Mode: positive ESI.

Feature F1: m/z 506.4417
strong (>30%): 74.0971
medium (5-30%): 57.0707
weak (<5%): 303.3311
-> Ion formula C28H60NO6+; adduct and structure open. Likely class: Organooxygen compounds. This scan alone may not settle the call. RT 673 s.

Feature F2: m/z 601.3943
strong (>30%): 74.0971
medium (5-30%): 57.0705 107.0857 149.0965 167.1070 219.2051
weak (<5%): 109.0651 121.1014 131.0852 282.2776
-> Low-mass fragments fit 149.0965 C10H13O+, 74.0971 C4H12N+, 57.0705 C4H9+. RT 673 s.

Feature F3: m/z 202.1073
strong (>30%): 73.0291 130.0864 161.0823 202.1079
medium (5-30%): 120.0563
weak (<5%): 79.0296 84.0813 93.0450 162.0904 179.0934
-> Ion formula C9H16NO4+; adduct and structure open. Likely class: Carboxylic acids and derivatives. This scan alone may not settle the call. RT 675 s.

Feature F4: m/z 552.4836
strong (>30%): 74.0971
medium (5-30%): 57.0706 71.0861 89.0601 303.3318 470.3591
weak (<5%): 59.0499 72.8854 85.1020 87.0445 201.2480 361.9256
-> Best ion formula, uncertain: C30H66NO7+. The call may need more than this one scan. RT 678 s.

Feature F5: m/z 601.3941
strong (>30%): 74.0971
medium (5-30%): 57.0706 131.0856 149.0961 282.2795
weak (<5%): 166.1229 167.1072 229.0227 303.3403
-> Low-mass fragments fit 149.0961 C10H13O+, 131.0856 C10H11+, 74.0971 C4H12N+. RT 678 s.

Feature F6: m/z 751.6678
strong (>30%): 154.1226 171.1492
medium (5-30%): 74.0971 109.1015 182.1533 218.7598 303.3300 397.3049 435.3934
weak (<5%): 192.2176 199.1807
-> Low-mass fragments fit 109.1015 C8H13+, 74.0971 C4H12N+. RT 679 s.

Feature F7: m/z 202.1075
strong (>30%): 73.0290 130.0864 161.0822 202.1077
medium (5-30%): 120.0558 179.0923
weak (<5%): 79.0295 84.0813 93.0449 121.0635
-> Ion formula C9H16NO4+; adduct and structure open. Likely class: Carboxylic acids and derivatives. This scan alone may not settle the call. RT 681 s.

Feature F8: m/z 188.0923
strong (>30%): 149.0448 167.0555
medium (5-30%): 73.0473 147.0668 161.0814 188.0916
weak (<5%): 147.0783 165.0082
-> Likely siloxane background ion. RT 690 s.

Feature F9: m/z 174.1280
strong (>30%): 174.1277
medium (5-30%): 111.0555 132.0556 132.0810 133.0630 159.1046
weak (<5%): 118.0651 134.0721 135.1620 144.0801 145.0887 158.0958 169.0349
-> Ion formula C12H16N+; adduct and structure open. This scan alone may not settle the call. RT 691 s.
Possible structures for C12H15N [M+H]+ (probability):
- 2,2,4-Trimethyl-1,2-dihydroquinoline, CC1=CC(C)(C)Nc2ccccc21, p=0.32
- something else, p=0.68

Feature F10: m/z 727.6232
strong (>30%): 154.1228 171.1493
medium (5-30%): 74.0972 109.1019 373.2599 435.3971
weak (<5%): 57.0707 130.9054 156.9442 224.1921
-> Low-mass fragments fit 171.1493 C9H19N2O+, 154.1228 C9H16NO+, 109.1019 C8H13+. RT 695 s.

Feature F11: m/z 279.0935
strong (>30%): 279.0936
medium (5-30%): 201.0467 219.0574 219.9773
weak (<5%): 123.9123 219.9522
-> [M+H]+ of C18H15OP: Triphenylphosphine oxide, O=P(c1ccccc1)(c1ccccc1)c1ccccc1. RT 696 s.

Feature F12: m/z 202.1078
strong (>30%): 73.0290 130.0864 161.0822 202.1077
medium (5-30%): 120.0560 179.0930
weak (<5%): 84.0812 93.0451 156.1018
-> Ion formula C9H16NO4+; adduct and structure open. Likely class: Carboxylic acids and derivatives. This scan alone may not settle the call. RT 697 s.

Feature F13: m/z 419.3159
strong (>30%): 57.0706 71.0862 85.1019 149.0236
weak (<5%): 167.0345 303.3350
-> Ion C26H43O4+, likely [M+H]+ of C26H42O4; structure open. Likely class: Benzene and substituted derivatives. RT 700 s.
Possible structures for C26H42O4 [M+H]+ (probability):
- Diisononyl phthalate, CC(C)CCCCCCOC(=O)c1ccccc1C(=O)OCCCCCCC(C)C, p=0.30
- Bis(3,5,5-trimethylhexyl) phthalate, CC(CCOC(=O)c1ccccc1C(=O)OCCC(C)CC(C)(C)C)CC(C)(C)C, p=0.05
- bis(2,4-dimethylheptyl) benzene-1,2-dicarboxylate, CCCC(C)CC(C)COC(=O)c1ccccc1C(=O)OCC(C)CC(C)CCC, p=0.03
- something else, p=0.62

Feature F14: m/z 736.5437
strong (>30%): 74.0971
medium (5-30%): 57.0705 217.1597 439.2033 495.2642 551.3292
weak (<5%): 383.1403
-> Ranked ion formulas (unconfirmed): C46H75NO4P+ 0.13. Low-mass fragments fit 74.0971 C4H12N+, 57.0705 C4H9+. RT 700 s.

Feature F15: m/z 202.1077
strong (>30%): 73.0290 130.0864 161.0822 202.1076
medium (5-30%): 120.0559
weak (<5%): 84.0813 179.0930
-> Ion formula C9H16NO4+; adduct and structure open. Likely class: Carboxylic acids and derivatives. This scan alone may not settle the call. RT 702 s.

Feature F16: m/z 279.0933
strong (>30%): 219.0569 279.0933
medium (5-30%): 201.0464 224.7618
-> [M+H]+ of C18H15OP: Triphenylphosphine oxide, O=P(c1ccccc1)(c1ccccc1)c1ccccc1. RT 703 s.

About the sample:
MS platform: Q Exactive HF
Study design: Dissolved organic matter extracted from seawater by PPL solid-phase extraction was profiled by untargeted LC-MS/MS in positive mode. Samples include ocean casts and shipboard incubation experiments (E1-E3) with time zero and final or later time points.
Method: LC-MS/MS positive mode, Q Exactive HF
Run type: blank
Data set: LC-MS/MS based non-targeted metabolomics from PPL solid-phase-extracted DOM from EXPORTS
Tags: DOM, LC-MS/MS
